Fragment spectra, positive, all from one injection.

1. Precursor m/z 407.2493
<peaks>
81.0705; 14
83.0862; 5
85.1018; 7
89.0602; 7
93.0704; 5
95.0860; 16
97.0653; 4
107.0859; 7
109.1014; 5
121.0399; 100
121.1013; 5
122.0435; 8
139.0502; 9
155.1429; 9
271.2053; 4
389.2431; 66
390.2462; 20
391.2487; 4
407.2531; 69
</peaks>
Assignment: By mass alone: 155.1429 C10H19O+, 139.0502 C6H7N2O2+, 121.1013 C9H13+, 109.1014 C8H13+, 107.0859 C8H11+, 95.0860 C7H11+, 89.0602 C4H9O2+, 85.1018 C6H13+, 81.0705 C6H9+. Eluted at 285 s.

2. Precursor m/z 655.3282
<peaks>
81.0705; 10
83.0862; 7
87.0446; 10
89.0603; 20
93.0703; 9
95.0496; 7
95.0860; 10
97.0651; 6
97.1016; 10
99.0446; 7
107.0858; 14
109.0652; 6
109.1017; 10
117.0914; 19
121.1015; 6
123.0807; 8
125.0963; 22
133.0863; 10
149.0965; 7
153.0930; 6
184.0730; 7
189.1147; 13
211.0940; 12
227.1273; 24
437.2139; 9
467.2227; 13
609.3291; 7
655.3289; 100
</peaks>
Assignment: By mass alone: 149.0965 C10H13O+, 133.0863 C6H13O3+, 125.0963 C8H13O+, 123.0807 C8H11O+, 121.1015 C9H13+, 117.0914 C6H13O2+, 109.1017 C8H13+, 109.0652 C7H9O+, 107.0858 C8H11+, 99.0446 C5H7O2+, 97.1016 C7H13+, 97.0651 C6H9O+, 95.0860 C7H11+, 95.0496 C6H7O+, 93.0703 C7H9+, 89.0603 C4H9O2+, 87.0446 C4H7O2+, 83.0862 C6H11+, 81.0705 C6H9+. Eluted at 283 s.

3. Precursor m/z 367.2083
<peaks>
81.0705; 5 = C6H9+
85.0654; 2 = C5H9O+
89.0604; 2 = C4H9O2+
93.0703; 5 = C7H9+
95.0496; 2 = C6H7O+
95.0861; 8 = C7H11+
97.0652; 2 = C6H9O+
97.1018; 3 = C7H13+
99.0445; 2 = C5H7O2+
107.0858; 6 = C8H11+
109.0649; 3 = C7H9O+
109.1015; 4 = C8H13+
111.0808; 2 = C7H11O+
119.0870; 3
121.1014; 4 = C9H13+
123.0807; 3 = C8H11O+
125.0961; 3 = C8H13O+
133.1014; 4 = C10H13+
135.1186; 2
137.0961; 2 = C9H13O+
147.1165; 3 = C11H15+
149.0962; 3 = C10H13O+
151.1116; 2 = C10H15O+
161.0958; 2 = C11H13O+
167.1068; 10 = C10H15O2+
305.2102; 3 = C17H30NaO3+ (loss of CH2O3)
333.2115; 3
367.2090; 100 = C18H32NaO6+ precursor
</peaks>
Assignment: Ion C18H32NaO6+, likely [M+Na]+ of C18H32O6; structure open. This ion alone may not settle the call. Eluted at 284 s.

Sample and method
Source given for the study: environmental samples
MS platform: Q-Exactive
Preparation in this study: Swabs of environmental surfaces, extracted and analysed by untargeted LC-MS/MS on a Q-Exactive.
Setting: human habitat
Material: environmental swab
Project: MS Human Habitat Group 2
